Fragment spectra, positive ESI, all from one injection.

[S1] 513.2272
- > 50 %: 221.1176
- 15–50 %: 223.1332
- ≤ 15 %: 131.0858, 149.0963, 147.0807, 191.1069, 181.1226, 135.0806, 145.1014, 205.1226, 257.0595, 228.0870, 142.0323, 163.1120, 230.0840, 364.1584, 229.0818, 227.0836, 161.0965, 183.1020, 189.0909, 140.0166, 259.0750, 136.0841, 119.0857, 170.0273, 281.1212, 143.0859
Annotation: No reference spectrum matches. Ranked ion formulas (unconfirmed): C24H37N2O8S+ (score 0.13, explains 96%). Small ions: 149.0963 C10H13O+, 135.0806 C9H11O+, 131.0858 C10H11+. tR 8.5 min.

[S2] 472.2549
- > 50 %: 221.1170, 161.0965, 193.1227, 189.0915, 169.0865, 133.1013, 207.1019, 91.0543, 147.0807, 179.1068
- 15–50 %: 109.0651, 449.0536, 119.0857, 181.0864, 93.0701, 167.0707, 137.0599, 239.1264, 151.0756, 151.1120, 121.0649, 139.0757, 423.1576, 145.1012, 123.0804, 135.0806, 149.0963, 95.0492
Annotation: Best ion formula, uncertain: C23H38NO9+. Another ion of the same compound would help confirm this. tR 8.5 min.

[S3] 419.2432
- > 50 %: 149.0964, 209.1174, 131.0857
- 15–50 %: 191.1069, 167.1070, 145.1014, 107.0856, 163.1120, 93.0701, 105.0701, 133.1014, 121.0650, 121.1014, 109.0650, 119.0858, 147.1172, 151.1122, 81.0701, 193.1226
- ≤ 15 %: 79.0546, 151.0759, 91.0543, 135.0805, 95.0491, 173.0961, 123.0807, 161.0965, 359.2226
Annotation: Fragments: 209.1174 C12H17O3+, 149.0964 C10H13O+. Likely formula C24H34O6 ([M+H]+, ion C24H35O6+). tR 8.5 min.

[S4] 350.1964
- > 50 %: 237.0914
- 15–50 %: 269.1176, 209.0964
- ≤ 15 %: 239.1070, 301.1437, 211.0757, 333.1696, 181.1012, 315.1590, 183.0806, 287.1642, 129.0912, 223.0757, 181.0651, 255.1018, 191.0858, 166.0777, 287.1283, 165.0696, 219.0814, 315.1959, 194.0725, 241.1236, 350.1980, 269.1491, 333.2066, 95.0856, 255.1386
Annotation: Assigned ions: 269.1176 C17H17O3+, 239.1070 C16H15O2+, 237.0914 C16H13O2+. Likely formula C19H24O5 ([M+NH4]+, ion C19H28NO5+). tR 8.4 min.

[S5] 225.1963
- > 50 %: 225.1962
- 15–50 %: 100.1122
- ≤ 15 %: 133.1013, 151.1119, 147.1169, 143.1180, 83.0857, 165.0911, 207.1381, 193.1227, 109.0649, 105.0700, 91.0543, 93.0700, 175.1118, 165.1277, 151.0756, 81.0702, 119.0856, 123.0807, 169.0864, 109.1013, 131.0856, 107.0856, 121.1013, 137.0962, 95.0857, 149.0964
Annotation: Fragment formulas: 151.1119 C10H15O+, 147.1169 C11H15+, 143.1180 C7H15N2O+, 133.1013 C10H13+, 100.1122 C6H14N+, 83.0857 C6H11+. [M+H]+ of C13H24N2O; a weak lead is Dicyclohexylurea, O=C(NC1CCCCC1)NC1CCCCC1 or something close to it. tR 8.4 min.
Structure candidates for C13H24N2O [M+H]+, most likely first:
Dicyclohexylurea, O=C(NC1CCCCC1)NC1CCCCC1, p=0.13
something else, p=0.87

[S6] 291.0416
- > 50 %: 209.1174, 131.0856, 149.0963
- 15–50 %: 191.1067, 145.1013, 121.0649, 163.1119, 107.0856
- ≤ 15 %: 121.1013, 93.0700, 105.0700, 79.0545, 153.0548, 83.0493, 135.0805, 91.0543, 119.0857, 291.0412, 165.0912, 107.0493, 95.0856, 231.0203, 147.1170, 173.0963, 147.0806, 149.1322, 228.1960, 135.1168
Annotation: Best ion formula, uncertain: C12H18BrO3+. What was isolated is the M+2 isotope of that ion. tR 8.4 min.

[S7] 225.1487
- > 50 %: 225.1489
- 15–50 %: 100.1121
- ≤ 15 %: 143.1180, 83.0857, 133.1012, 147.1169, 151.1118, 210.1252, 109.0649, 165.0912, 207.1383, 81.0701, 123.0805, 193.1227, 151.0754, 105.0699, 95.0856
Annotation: Assigned ions: 133.1012 C10H13+, 83.0857 C6H11+. Likely formula C13H20O3 ([M+H]+, ion C13H21O3+). tR 8.4 min.

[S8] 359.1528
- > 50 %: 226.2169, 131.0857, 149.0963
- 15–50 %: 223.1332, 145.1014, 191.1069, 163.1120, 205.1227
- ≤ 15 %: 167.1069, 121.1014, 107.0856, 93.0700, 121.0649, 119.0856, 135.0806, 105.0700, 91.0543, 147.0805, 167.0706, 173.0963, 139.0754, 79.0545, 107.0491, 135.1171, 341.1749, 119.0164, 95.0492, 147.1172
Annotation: Assigned ions: 223.1332 C13H19O3+, 149.0963 C10H13O+, 145.1014 C11H13+, 131.0857 C10H11+. Likely formula C17H26O6S ([M+H]+, ion C17H27O6S+). tR 8.5 min.

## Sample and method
Source given for the study: Ocean Environmental Samples
Instrument: Q Exactive
Setting: ocean, CCE P2107 cruise
Method: Q Exactive
Title: 220420 CCEP2107JA EnvMetabOrbi
